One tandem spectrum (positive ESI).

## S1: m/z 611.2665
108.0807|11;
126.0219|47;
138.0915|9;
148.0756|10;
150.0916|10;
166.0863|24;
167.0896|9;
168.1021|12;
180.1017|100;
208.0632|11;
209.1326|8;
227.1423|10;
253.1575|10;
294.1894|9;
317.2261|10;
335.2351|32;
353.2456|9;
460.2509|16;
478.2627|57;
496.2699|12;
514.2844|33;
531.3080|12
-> C26H47N2O10S2+; most likely C26H43NO10S2 as [M+NH4]+. No structure assigned. (p = 0.71). Retention time: 5.5 min.
Fragment ions: m/z 531.3080 C26H47N2O7S+; m/z 514.2844 C26H44NO7S+; m/z 478.2627 C22H40NO10+; m/z 460.2509 C23H40O7S+•; m/z 353.2456 C16H37N2O4S+; m/z 335.2351 C16H35N2O3S+; m/z 294.1894 C17H28NOS+; m/z 227.1423 C16H19O+; m/z 208.0632 C7H14NO4S+; m/z 180.1017 C10H14NO2+; m/z 168.1021 C9H14NO2+; m/z 166.0863 C9H12NO2+; m/z 150.0916 C9H12NO+; m/z 148.0756 C9H10NO+; m/z 138.0915 C8H12NO+; m/z 126.0219 C2H8NO3S+; m/z 108.0807 C7H10N+
Ranked candidates for C26H43NO10S2 [M+NH4]+: 0.10 CC(CCC(=O)NCCS(=O)(=O)O)C1CCC2C3C(=O)CC4CC(OS(=O)(=O)O)CCC4(C)C3CC(O)C12C (in silico); 0.90 none of these

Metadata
Organism: Mus musculus
MS platform: Q Exactive
This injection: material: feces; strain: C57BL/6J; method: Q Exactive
Project: Hyperglycemic Gut Antibiotic Resilience
